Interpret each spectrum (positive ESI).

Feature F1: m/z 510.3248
**+++ (50-100%)** 236.0912 [C12H14NO4+]; 492.3099 [C31H42NO4+ (H2O lost)]; 201.1642; 339.2678 [C24H35O+]; 215.1786 [C16H23+]
**++ (10-50%)** 321.2557 [C24H33+]; 218.0795 [C12H12NO3+]; 161.1336; 149.1320 [C11H17+]; 493.3154
Best ion formula, uncertain: C31H44NO5+. (p = 0.70). Eluted at 5.8 min.

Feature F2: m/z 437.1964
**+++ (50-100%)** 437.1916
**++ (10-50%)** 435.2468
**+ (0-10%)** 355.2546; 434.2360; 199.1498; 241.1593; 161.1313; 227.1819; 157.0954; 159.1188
Best ion formula, uncertain: C24H30NaO6+. This scan alone may not settle the call. Eluted at 5.8 min.

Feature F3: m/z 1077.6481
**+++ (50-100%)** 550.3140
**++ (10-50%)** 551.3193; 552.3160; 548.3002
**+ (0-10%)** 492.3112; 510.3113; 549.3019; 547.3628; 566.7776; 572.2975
Best ion formula, uncertain: C62H90N2NaO12+. Some main peaks are unassigned, so the spectrum may be mixed. Eluted at 5.8 min.

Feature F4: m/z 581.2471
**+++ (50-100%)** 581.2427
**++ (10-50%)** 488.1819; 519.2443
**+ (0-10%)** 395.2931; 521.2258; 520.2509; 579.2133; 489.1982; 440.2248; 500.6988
C33H35FN2NaO5+; most likely C33H35FN2O5 as [M+Na]+. No structure assigned. Eluted at 5.9 min.

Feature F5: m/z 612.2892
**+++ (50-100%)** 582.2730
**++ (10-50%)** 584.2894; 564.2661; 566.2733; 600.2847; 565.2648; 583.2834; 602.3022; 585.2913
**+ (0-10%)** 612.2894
Neutral losses: CO to 584.2894, CH2O to 582.2730. Eluted at 5.9 min.

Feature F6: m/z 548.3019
**+++ (50-100%)** 548.2983 [C33H42NO6+ precursor]
**++ (10-50%)** 530.2885 [C33H40NO5+ (H2O lost)]
**+ (0-10%)** 512.2787 [C33H38NO4+ (2 H2O lost)]; 531.2894; 532.3007; 513.2787; 527.7804; 459.7654; 546.2617; 309.2561 [C23H33+]
[M+H]+ of C33H41NO6, probably Prostaglandin E2 p-benzamidophenyl ester, CCCCCC(O)C=CC1C(O)CC(=O)C1CC=CCCCC(=O)Oc1ccc(NC(=O)c2ccccc2)cc1. This scan alone may not settle the call. (p = 0.72). Eluted at 5.9 min.
Chance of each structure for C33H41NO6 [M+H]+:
Prostaglandin E2 p-benzamidophenyl ester, CCCCCC(O)C=CC1C(O)CC(=O)C1CC=CCCCC(=O)Oc1ccc(NC(=O)c2ccccc2)cc1: 0.72
other: 0.28

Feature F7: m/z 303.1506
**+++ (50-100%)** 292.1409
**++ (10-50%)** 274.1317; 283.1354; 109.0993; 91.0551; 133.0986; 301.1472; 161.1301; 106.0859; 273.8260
By mass alone: 106.0859 C4H12NO2+. Eluted at 5.9 min.

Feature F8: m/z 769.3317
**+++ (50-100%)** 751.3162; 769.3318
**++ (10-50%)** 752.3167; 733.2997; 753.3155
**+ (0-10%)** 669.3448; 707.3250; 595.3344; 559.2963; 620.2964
Neutral losses: H2O to 751.3162, 2 H2O to 733.2997. Eluted at 5.9 min.

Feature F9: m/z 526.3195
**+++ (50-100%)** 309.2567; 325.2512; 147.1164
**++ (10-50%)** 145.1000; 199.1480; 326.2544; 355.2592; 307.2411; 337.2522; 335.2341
By mass alone: 147.1164 C11H15+, 145.1000 C11H13+. Eluted at 6.0 min.

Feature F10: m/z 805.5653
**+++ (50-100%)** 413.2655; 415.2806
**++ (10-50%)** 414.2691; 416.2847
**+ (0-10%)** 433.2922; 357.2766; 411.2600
C48H78NaO8+; most likely C48H78O8 as [M+Na]+. No structure assigned. Another ion of the same compound would help confirm this. (p = 0.75). Eluted at 6.1 min.

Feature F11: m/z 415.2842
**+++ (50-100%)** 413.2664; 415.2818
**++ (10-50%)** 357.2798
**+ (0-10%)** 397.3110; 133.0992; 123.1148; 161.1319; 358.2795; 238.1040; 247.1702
C24H40NaO4+; most likely C24H40O4 as [M+Na]+. No structure assigned. Eluted at 6.1 min.

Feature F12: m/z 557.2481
**+++ (50-100%)** 422.2129; 448.1910; 292.1491 [C20H19FN+]
**++ (10-50%)** 380.1658; 250.1023 [C17H13FN+]; 423.2157; 449.1947; 438.2046; 276.1169 [C19H15FN+]; 318.1297 [C17H20NO5+]
[M+H]+ of C33H33FN2O5; a weak lead is O-Hydroxyatorvastatin lactone, CC(C)c1c(C(=O)Nc2ccccc2O)c(-c2ccccc2)c(-c2ccc(F)cc2)n1CCC1CC(O)CC(=O)O1 or something close to it. (p = 0.50). Eluted at 6.1 min.
Chance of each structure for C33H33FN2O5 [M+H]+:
O-Hydroxyatorvastatin lactone, CC(C)c1c(C(=O)Nc2ccccc2O)c(-c2ccccc2)c(-c2ccc(F)cc2)n1CCC1CC(O)CC(=O)O1: 0.14
P-Hydroxyatorvastatin lactone, CC(C)c1c(C(=O)Nc2ccc(O)cc2)c(-c2ccccc2)c(-c2ccc(F)cc2)n1CCC1CC(O)CC(=O)O1: 0.09
other: 0.77

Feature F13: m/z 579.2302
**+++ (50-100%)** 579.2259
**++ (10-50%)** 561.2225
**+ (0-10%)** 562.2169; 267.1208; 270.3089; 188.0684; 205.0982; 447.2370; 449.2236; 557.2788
Ion formula C33H33FN2NaO5+; adduct and structure open. Another ion of the same compound would help confirm this. Eluted at 6.1 min.

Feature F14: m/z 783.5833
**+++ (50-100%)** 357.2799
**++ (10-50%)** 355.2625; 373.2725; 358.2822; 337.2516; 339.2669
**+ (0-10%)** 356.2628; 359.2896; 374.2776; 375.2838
Best ion formula, uncertain: C48H79O8+. This scan alone may not settle the call. Eluted at 6.1 min.

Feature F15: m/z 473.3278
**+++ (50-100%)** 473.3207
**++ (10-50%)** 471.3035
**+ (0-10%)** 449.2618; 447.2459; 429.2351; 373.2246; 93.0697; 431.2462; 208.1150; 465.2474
Best ion formula, uncertain: C27H46NaO5+. This scan alone may not settle the call. Eluted at 6.1 min.

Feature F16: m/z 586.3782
**+++ (50-100%)** 532.3395 [C34H46NO4+ (3 H2O lost)]
**++ (10-50%)** 379.2993 [C27H39O+]; 533.3457; 278.1381 [C15H20NO4+]; 159.1167 [C12H15+]; 145.1019; 281.2276; 253.1929 [C19H25+]; 146.1025; 530.3271
Best ion formula, uncertain: C34H52NO7+. (p = 0.58). Eluted at 6.1 min.

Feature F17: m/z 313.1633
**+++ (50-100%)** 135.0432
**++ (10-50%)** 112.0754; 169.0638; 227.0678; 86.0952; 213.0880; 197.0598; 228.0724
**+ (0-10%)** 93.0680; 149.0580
By mass alone: 112.0754 C6H10NO+, 86.0952 C5H12N+. Eluted at 6.2 min.

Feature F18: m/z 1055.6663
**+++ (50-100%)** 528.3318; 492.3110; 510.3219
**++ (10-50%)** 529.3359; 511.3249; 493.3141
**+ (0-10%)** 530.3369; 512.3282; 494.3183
Best ion formula, uncertain: C62H91N2O12+. Eluted at 6.2 min.

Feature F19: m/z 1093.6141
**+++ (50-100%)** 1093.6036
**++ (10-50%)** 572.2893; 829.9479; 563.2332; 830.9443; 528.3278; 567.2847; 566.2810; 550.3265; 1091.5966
Best ion formula, uncertain: C62H90KN2O12+. Another ion of the same compound would help confirm this. Some main peaks are unassigned, so the spectrum may be mixed. Eluted at 6.2 min.

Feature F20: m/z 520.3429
**+++ (50-100%)** 184.0724 [C5H15NO4P+]
**++ (10-50%)** 104.1048; 124.9982 [C2H6O4P+]
**+ (0-10%)** 86.0940; 237.1628 [C18H21+]; 281.1820; 518.3141; 443.2506 [C23H40O6P+ (C3H11NO lost)]; 456.2826 [C24H43NO5P+ (C2H8O2 lost)]; 289.1513
C26H51NO7P+; most likely C26H50NO7P as [M+H]+. No structure assigned. (p = 0.94). Eluted at 6.3 min.

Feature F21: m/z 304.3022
**+++ (50-100%)** 91.0532 [C7H7+]
**++ (10-50%)** 212.2330; 84.9605; 92.0571
**+ (0-10%)** 161.1319 [C12H17+]; 255.0563; 147.1165 [C11H15+]; 143.0823
[M]+ of C21H38N; probably Benzododecinium, CCCCCCCCCCCC[N+](C)(C)Cc1ccccc1 or a near isomer. This scan alone may not settle the call. (p = 0.90). Eluted at 6.4 min.
Chance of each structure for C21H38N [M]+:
Benzododecinium, CCCCCCCCCCCC[N+](C)(C)Cc1ccccc1: 0.90
other: 0.10

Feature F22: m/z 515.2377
**+++ (50-100%)** 380.2021 [C24H27FNO2+]; 338.1545 [C21H21FNO2+]; 406.1815
**++ (10-50%)** 381.2053; 320.1447 [C21H19FNO+]; 407.1849; 339.1587; 238.1030; 306.1284 [C20H17FNO+]
**+ (0-10%)** 346.1218 [C22H17FNO2+]
C31H32FN2O4+; most likely C31H31FN2O4 as [M+H]+. No structure assigned. (p = 0.84). Eluted at 6.4 min.
Chance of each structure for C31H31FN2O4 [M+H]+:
CC(C)c1c(C(=O)Nc2ccc(O)cc2)c(-c2ccccc2)c(-c2ccc(F)cc2)n1CCCCC(=O)O (in silico): 0.16
other: 0.84

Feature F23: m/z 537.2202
**+++ (50-100%)** 494.1609 [C28H24FN2NaO4+•]; 537.2167 [C31H31FN2NaO4+ precursor]
**++ (10-50%)** 495.1652; 402.1097
**+ (0-10%)** 449.1966; 428.1638; 496.1695; 407.1217 [C25H20NaO4+]; 403.1177; 418.1773
C31H31FN2NaO4+; most likely C31H31FN2O4 as [M+Na]+. No structure assigned. Another ion of the same compound would help confirm this. (p = 0.78). Eluted at 6.4 min.

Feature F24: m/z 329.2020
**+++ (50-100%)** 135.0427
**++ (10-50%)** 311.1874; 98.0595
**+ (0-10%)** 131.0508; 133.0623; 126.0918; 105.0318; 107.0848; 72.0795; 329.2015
Neutral losses: H2O to 311.1874. By mass alone: 107.0848 C8H11+, 72.0795 C4H10N+. Tentative formulas, best first: C15H29N4O2S+ (score 0.30, explains 80%). Eluted at 6.4 min.

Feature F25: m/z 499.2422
**+++ (50-100%)** 380.2017 [C24H27FNO2+]; 338.1543 [C21H21FNO2+]; 406.1805
**++ (10-50%)** 320.1443 [C21H19FNO+]; 381.2049; 238.1020 [C16H13FN+]; 407.1848; 339.1566
**+ (0-10%)** 346.1234 [C22H17FNO2+]; 306.1289 [C20H17FNO+]
[M+H]+ of C31H31FN2O3, probably CC(C)c1c(C(=O)Nc2ccccc2)c(-c2ccccc2)c(-c2ccc(F)cc2)n1CCCCC(=O)O. (p = 0.74). Eluted at 6.6 min.
Chance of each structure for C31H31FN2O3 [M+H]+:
CC(C)c1c(C(=O)Nc2ccccc2)c(-c2ccccc2)c(-c2ccc(F)cc2)n1CCCCC(=O)O: 0.74
other: 0.26

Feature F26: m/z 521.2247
**+++ (50-100%)** 521.2198 [C31H31FN2NaO3+ precursor]
**++ (10-50%)** 428.1604
**+ (0-10%)** 384.1756 [C26H23FNO+]; 386.1254; 519.3290; 184.0728; 429.1653; 308.1591 [C18H23NNaO2+]; 292.8785; 387.1142
[M+Na]+ of C31H31FN2O3; best candidate, uncertain: CC(C)c1c(C(=O)Nc2ccccc2)c(-c2ccccc2)c(-c2ccc(F)cc2)n1CCCCC(=O)O. Another ion of the same compound would help confirm this. (p = 0.69). Eluted at 6.6 min.

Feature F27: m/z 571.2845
**+++ (50-100%)** 486.1939; 142.9372; 112.0754 [C6H10NO+]
**++ (10-50%)** 373.1062 [C23H17O5+]; 338.1344 [C20H20NO4+]; 487.1950; 336.1585 [C21H22NO3+]; 458.1982 [C31H26N2O2+•]; 201.0552; 310.1420 [C19H20NO3+]
Ion formula C34H39N2O6+; adduct and structure open. Class: Benzodioxoles. (p = 0.99). Eluted at 6.7 min.

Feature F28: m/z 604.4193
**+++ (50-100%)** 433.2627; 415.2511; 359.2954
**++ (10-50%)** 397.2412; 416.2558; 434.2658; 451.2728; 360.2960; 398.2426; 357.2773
No annotation. Eluted at 6.9 min.

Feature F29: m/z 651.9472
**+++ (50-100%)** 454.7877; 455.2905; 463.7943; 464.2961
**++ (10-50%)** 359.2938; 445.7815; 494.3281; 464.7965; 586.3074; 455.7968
No confident match or formula. Eluted at 7.0 min.

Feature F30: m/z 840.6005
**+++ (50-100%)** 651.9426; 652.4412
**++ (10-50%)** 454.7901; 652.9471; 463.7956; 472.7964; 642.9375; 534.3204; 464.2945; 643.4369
Best ion formula, uncertain: C50H82NO9+. Another ion of the same compound would help confirm this. Some main peaks are unassigned, so the spectrum may be mixed. Eluted at 7.0 min.

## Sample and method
Organism: Homo sapiens
Instrument: maXis
Preparation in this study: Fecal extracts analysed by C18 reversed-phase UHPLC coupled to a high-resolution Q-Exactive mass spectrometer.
Run details: material: feces; clinical group: ulcerative colitis
Study: IBD Severity Part 2 Human Samples
